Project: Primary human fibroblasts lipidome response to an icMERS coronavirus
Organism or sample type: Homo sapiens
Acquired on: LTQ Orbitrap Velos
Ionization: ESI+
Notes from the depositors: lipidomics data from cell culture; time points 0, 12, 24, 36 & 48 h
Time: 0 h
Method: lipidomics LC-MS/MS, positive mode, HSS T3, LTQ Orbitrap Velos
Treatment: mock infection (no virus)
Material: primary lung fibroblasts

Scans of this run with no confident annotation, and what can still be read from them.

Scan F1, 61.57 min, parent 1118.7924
strong (>30%): 264.2686 [C18H34N+]
medium (5-30%): 252.2690 [C17H34N+] 265.2719 282.2794 [C18H36NO+]
weak (<5%): 616.6399 [C42H82NO+]
Identity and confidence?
Tentatively CCCCCCCCCCCCCC=CC(O)C(COC1OC(CO)C(OC2OC(CO)C(OC3OC(CO)C(O)C(O)C3O)C(O)C2O)C(O)C1O)NC(=O)CCCCCCCCCCCCCCCCCCCCCCC or a related isomer (C60H113NO18, [M+H-H2O]+). Class: Sphingolipids. Estimated probability 0.53.
Possible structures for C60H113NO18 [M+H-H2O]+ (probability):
- 0.25 CCCCCCCCCCCCCC=CC(O)C(COC1OC(CO)C(OC2OC(CO)C(OC3OC(CO)C(O)C(O)C3O)C(O)C2O)C(O)C1O)NC(=O)CCCCCCCCCCCCCCCCCCCCCCC
- 0.07 CCCCCCCCCCCCCC=CC(O)C(COC1OC(CO)C(O)C(OC2OC(CO)C(O)C(O)C2O)C1OC1OC(CO)C(O)C(O)C1O)NC(=O)CCCCCCCCCCCCCCCCCCCCCCC
- 0.06 CCCCCCCCCCCCCC=CC(O)C(COC1OC(COC2OC(CO)C(OC3OC(CO)C(O)C(O)C3O)C(O)C2O)C(O)C(O)C1O)NC(=O)CCCCCCCCCCCCCCCCCCCCCCC
- 0.06 iGb3Cer d18:1/24:0, CCCCCCCCCCCCCC=CC(O)C(COC1OC(CO)C(OC2OC(CO)C(O)C(OC3OC(CO)C(O)C(O)C3O)C2O)C(O)C1O)NC(=O)CCCCCCCCCCCCCCCCCCCCCCC
- 0.56 none of these

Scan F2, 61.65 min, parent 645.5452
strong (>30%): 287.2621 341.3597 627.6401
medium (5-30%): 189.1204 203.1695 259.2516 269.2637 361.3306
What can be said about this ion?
Ion formula C41H73O5+; adduct and structure open. This scan alone may not settle the call. Much of the strong signal is not assigned to this ion.

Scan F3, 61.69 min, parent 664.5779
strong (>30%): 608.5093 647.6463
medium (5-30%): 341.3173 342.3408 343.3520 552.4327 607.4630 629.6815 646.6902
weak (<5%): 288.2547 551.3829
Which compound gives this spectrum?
Ion formula probably C41H76NO5+. What was isolated is the M+2 isotope of that ion.

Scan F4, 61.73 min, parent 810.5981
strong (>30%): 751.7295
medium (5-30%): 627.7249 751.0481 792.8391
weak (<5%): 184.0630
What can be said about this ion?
Ion formula probably C46H85NO8P+. This scan alone may not settle the call. Much of the strong signal is not assigned to this ion.

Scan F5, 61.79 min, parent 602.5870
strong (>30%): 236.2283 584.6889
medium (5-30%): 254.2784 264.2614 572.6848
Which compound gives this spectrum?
Ion formula probably C40H76NO2+. This scan alone may not settle the call. Much of the strong signal is not assigned to this ion.

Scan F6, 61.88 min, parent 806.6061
strong (>30%): 91.0541 [C7H7+] 93.0697 [C7H9+] 95.0854 [C7H11+] 119.0856 [C9H11+] 184.0736 [C5H15NO4P+] 278.2845 [C19H36N+] 294.3156 [C20H40N+] 415.3208 [C27H43O3+]
medium (5-30%): 105.0698 [C8H9+] 107.0855 [C8H11+] 109.1012 [C8H13+] 117.0699 [C9H9+] 121.1011 [C9H13+] 124.9999 [C2H6O4P+] 131.0857 [C10H11+] 133.1013 [C10H13+] 135.1171 [C10H15+] 145.1013 [C11H13+] 147.1170 [C11H15+] 159.1169 [C12H15+] 348.3629 [C24H46N+] 392.2926
Annotation?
Ion formula probably C47H85NO7P+. Estimated probability 0.69.

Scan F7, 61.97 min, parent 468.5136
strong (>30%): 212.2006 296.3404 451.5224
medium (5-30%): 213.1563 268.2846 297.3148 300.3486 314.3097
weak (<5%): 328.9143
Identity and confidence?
Ion formula probably C31H66NO+. This scan alone may not settle the call. Much of the strong signal is not assigned to this ion.

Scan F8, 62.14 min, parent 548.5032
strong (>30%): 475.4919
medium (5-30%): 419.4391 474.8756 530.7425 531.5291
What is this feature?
Ion formula probably C35H66NO3+. This scan alone may not settle the call.

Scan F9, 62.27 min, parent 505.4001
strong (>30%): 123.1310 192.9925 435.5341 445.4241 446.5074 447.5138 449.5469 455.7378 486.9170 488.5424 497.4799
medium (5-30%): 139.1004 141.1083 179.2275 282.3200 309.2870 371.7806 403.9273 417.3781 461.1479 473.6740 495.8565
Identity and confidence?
Ion formula probably C30H53N2O4+. This scan alone may not settle the call. Much of the strong signal is not assigned to this ion.

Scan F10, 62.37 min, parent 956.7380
strong (>30%): 264.2689 [C18H34N+]
medium (5-30%): 252.2692 [C17H34N+] 282.2796 [C18H36NO+]
weak (<5%): 616.6401 [C42H82NO+]
What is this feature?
Tentatively the lipid Hex2Cer 42:1;O2 (C54H103NO13, [M+H-H2O]+). Estimated probability 0.67.

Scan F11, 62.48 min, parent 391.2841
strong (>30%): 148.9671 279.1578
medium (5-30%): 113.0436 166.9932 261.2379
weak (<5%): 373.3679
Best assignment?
Ion formula probably C24H39O4+. Much of the strong signal is not assigned to this ion.

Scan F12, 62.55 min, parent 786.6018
strong (>30%): 184.0010 [C3H7NO6P+] 726.6359
medium (5-30%): 727.6321
weak (<5%): 602.7265 725.7701
Identity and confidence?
Ion formula probably C44H85NO8P+. Estimated probability 0.60.

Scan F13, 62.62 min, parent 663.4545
strong (>30%): 495.2657 [C30H40O4P+] 551.3289 [C34H48O4P+] 607.3911 [C38H56O4P+ (loss of C4H8)]
medium (5-30%): 663.4539 [precursor]
weak (<5%): 439.2034 [C26H32O4P+]
Which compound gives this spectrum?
[M+H]+ of C42H63O4P, probably Tris(2,4-di-tert-butylphenyl)phosphate, CC(C)(C)c1ccc(OP(=O)(Oc2ccc(C(C)(C)C)cc2C(C)(C)C)Oc2ccc(C(C)(C)C)cc2C(C)(C)C)c(C(C)(C)C)c1. Estimated probability 0.80.
Possible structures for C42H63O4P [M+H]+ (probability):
- 0.80 Tris(2,4-di-tert-butylphenyl)phosphate, CC(C)(C)c1ccc(OP(=O)(Oc2ccc(C(C)(C)C)cc2C(C)(C)C)Oc2ccc(C(C)(C)C)cc2C(C)(C)C)c(C(C)(C)C)c1
- 0.04 tris(3,5-ditert-butylphenyl) phosphate, CC(C)(C)c1cc(OP(=O)(Oc2cc(C(C)(C)C)cc(C(C)(C)C)c2)Oc2cc(C(C)(C)C)cc(C(C)(C)C)c2)cc(C(C)(C)C)c1
- 0.16 none of these

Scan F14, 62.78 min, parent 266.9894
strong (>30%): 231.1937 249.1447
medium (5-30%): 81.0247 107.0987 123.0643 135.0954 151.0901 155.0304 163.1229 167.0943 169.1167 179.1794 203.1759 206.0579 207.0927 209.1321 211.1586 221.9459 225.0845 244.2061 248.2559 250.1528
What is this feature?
Reads as inorganic or metal-containing ion. This scan alone may not settle the call. Estimated probability 0.78.

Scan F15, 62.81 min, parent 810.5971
strong (>30%): 146.9819 [C2H5NaO4P+] 184.0736 605.5510 627.5322
medium (5-30%): 264.2688 [C18H34N+] 467.2538 [C23H41NaO6P+] 606.5546 628.5368 751.5242 [C41H77NaO8P+ (loss of C3H9N)] 810.5992 [precursor]
What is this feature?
Ion formula C44H86NNaO8P+; adduct and structure open. This scan alone may not settle the call. Estimated probability 0.93.

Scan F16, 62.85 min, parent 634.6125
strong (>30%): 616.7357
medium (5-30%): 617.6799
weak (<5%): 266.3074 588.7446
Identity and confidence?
Ion formula C41H80NO3+; adduct and structure open. This scan alone may not settle the call. Much of the strong signal is not assigned to this ion.

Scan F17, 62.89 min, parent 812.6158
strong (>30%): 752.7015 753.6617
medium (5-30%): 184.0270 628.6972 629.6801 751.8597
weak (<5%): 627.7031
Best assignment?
Ion formula C46H87NO8P+; adduct and structure open. This scan alone may not settle the call. Much of the strong signal is not assigned to this ion.

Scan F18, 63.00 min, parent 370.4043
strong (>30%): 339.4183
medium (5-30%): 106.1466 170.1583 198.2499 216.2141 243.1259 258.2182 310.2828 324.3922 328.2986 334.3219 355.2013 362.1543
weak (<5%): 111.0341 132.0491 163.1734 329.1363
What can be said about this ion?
Ion formula probably C24H52NO+. This scan alone may not settle the call.

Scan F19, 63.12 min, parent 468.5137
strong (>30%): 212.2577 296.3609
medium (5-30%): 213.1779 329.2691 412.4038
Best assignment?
Ion formula probably C31H66NO+. This scan alone may not settle the call.

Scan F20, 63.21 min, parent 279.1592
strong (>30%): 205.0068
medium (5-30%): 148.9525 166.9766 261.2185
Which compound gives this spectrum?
Ion formula C16H23O4+; adduct and structure open. This scan alone may not settle the call. Much of the strong signal is not assigned to this ion.

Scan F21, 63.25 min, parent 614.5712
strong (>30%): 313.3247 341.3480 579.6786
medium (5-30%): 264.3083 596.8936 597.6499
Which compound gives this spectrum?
Ion formula C37H76NO5+; adduct and structure open. This scan alone may not settle the call. Much of the strong signal is not assigned to this ion.

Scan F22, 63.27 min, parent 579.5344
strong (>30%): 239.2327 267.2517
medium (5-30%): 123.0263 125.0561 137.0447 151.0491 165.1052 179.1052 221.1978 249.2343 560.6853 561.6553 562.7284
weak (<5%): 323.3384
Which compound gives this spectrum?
Ion formula C37H71O4+; adduct and structure open. This scan alone may not settle the call. Much of the strong signal is not assigned to this ion.
